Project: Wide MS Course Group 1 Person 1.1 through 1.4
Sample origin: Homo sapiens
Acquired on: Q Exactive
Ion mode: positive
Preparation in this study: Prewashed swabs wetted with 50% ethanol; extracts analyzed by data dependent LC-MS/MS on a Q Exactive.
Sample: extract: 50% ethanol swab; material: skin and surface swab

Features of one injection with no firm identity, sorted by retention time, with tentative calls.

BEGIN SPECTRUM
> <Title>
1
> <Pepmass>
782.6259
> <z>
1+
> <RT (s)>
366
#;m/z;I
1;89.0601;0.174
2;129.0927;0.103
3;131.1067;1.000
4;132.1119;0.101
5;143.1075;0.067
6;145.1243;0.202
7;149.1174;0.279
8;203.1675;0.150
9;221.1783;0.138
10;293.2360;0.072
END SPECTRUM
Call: By mass alone: 149.1174 C7H17O3+, 143.1075 C8H15O2+, 131.1067 C7H15O2+, 89.0601 C4H9O2+. Often a marker: 89.0601 (polyethylene glycol unit); isomers are possible. No formula scored well. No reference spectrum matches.

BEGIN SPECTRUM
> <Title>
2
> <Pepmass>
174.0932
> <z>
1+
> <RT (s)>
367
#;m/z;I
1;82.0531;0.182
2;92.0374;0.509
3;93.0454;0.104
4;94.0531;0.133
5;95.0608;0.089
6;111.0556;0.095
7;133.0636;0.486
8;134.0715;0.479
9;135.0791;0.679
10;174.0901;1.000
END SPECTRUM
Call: No formula scored well. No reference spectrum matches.

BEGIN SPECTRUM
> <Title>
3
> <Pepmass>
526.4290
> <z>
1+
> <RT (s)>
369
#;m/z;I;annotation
1;87.0455;0.139;
2;89.0602;0.729;
3;129.0927;0.144;
4;131.1068;1.000;C7H15O2+
5;133.0862;0.333;
6;145.1240;0.126;
7;149.1173;0.263;C7H17O3+
8;203.1650;0.197;C11H23O3+
9;221.1780;0.147;C14H23NO+•
10;447.3567;0.128;
END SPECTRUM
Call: C27H60NO8+; most likely C27H56O8 as [M+NH4]+. No structure assigned. This scan alone may not settle the call.
Possible structures for C27H56O8 [M+NH4]+ (probability): 14% CCCCCCCCCCCCCOCCOCCOCCOCCOCCOCCOCCO | 7% CCCCCCCCCCCC(C)OCCOCCOCCOCCOCCOCCOCCO (in silico) | 79% other

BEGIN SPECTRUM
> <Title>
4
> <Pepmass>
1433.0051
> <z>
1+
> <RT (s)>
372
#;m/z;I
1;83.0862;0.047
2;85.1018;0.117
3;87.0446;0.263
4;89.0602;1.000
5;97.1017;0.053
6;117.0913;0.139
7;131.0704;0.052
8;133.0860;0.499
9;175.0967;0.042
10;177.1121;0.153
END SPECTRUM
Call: By mass alone: 133.0860 C6H13O3+, 131.0704 C6H11O3+, 117.0913 C6H13O2+, 97.1017 C7H13+, 89.0602 C4H9O2+, 87.0446 C4H7O2+, 85.1018 C6H13+. Often a marker: 133.0860 (polyethylene glycol unit), 89.0602 (polyethylene glycol unit); isomers are possible. No formula scored well. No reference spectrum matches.

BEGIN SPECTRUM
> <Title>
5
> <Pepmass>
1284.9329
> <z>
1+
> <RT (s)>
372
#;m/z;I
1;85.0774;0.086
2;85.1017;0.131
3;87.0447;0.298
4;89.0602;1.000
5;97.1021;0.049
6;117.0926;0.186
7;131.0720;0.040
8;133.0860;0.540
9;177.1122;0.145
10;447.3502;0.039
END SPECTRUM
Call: By mass alone: 133.0860 C6H13O3+, 89.0602 C4H9O2+, 87.0447 C4H7O2+, 85.1017 C6H13+. Often a marker: 133.0860 (polyethylene glycol unit), 89.0602 (polyethylene glycol unit); isomers are possible. No formula scored well. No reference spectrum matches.

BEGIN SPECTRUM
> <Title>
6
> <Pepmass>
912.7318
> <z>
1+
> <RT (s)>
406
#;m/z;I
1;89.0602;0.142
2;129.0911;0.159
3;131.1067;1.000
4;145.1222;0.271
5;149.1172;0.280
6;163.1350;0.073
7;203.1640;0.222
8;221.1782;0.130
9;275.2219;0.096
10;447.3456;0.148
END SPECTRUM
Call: By mass alone: 149.1172 C7H17O3+, 131.1067 C7H15O2+, 129.0911 C7H13O2+, 89.0602 C4H9O2+. No formula scored well. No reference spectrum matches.

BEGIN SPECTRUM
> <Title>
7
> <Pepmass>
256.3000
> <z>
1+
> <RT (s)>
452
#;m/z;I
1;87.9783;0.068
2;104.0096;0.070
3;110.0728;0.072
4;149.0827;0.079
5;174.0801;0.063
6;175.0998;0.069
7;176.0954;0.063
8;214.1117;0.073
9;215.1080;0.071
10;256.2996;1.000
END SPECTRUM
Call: No formula scored well. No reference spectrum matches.

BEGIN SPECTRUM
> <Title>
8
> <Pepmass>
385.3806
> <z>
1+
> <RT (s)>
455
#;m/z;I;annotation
1;80.9488;0.033;
2;90.9776;0.027;
3;324.2886;0.050;
4;324.3255;1.000;C21H42NO+ loss of C2H7NO
5;325.3287;0.274;
6;385.3768;0.161;C23H49N2O2+ precursor
END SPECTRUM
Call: C23H49N2O2+; most likely C23H48N2O2 as [M+H]+. No structure assigned.
Possible structures for C23H48N2O2 [M+H]+ (probability): 49% N,N-dimethyl-3-(octadecanoylamino)propan-1-amine oxide, CCCCCCCCCCCCCCCCCC(=O)NCCC[N+](C)(C)[O-] | 51% other
